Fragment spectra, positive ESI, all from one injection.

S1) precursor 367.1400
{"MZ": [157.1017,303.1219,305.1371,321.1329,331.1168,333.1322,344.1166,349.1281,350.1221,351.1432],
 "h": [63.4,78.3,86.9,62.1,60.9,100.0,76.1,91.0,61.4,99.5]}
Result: Likely metal adduct ion. tR 297 s.

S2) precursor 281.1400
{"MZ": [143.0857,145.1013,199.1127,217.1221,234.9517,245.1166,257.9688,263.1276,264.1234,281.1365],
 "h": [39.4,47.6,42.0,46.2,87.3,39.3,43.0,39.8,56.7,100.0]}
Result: Small ions: 145.1013 C11H13+, 143.0857 C11H11+. tR 297 s.

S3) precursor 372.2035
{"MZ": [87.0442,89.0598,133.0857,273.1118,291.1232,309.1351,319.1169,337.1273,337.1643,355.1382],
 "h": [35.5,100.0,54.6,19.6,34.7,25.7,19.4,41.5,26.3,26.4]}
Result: Small ions: 89.0598 C4H9O2+, 87.0442 C4H7O2+. Often a marker: 89.0598 (polyethylene glycol unit); isomers are possible. tR 298 s.

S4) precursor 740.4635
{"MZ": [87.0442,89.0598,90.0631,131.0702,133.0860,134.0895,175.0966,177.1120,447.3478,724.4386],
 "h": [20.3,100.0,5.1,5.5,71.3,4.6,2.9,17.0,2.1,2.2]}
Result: Likely HO-PEG16-OH, OCCOCCOCCOCCOCCOCCOCCOCCOCCOCCOCCOCCOCCOCCOCCOCCO (C32H66O17, [M+NH4]+). Class: Organooxygen compounds. tR 299 s.
Structure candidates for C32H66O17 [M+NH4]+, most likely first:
  HO-PEG16-OH, OCCOCCOCCOCCOCCOCCOCCOCCOCCOCCOCCOCCOCCOCCOCCOCCO 0.84
  something else 0.16
Fragment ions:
  87.0442: C4H7O2+
  89.0598: C4H9O2+ from *CCOCCO
  131.0702: C6H11O3+
  133.0860: C6H13O3+ from *CCOCCOCCO
  177.1120: C8H17O4+ from *CCOCCOCCOCCO

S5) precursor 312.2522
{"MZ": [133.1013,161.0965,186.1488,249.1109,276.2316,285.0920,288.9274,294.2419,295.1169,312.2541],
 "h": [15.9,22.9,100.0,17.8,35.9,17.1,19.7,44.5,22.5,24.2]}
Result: Ion C18H34NO3+, likely [M+H]+ of C18H33NO3; structure open. tR 299 s.
Fragment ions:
  133.1013: C10H13+ loss of C8H21NO3
  161.0965: C11H13O+ loss of C7H21NO2
  186.1488: C10H20NO2+ loss of C8H14O
  276.2316: C18H30NO+ loss of 2 H2O
  294.2419: C18H32NO2+ loss of H2O
  312.2541: C18H34NO3+ precursor

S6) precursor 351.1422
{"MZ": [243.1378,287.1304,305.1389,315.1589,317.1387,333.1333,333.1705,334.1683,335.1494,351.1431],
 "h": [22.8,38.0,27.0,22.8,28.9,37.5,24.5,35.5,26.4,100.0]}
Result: Best ion formula, uncertain: C18H23O7+. This scan alone may not settle the call. tR 300 s.
Fragment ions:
  243.1378: C16H19O2+ loss of C2H4O5
  305.1389: C17H21O5+ loss of CH2O2
  333.1333: C18H21O6+ loss of H2O
  351.1431: C18H23O7+ precursor

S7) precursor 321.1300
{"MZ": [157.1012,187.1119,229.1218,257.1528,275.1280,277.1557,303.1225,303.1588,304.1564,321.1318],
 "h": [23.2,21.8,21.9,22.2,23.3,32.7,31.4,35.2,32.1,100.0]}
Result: Small ions: 157.1012 C12H13+. tR 302 s.

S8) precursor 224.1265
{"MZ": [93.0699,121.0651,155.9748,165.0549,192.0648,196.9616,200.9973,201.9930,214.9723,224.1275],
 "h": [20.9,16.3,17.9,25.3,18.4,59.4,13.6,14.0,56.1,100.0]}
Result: Best ion formula, uncertain: C12H18NO3+. Some main peaks are unassigned, so the spectrum may be mixed. tR 302 s.

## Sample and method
Source given for the study: environmental samples
Instrument: Q Exactive
Preparation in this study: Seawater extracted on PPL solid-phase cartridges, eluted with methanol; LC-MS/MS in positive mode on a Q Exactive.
Material: seawater dissolved organic matter
Extract: PPL solid-phase extraction
Method: positive mode
Dataset: Marine DOM Hawaii K-Bay Survey
Repository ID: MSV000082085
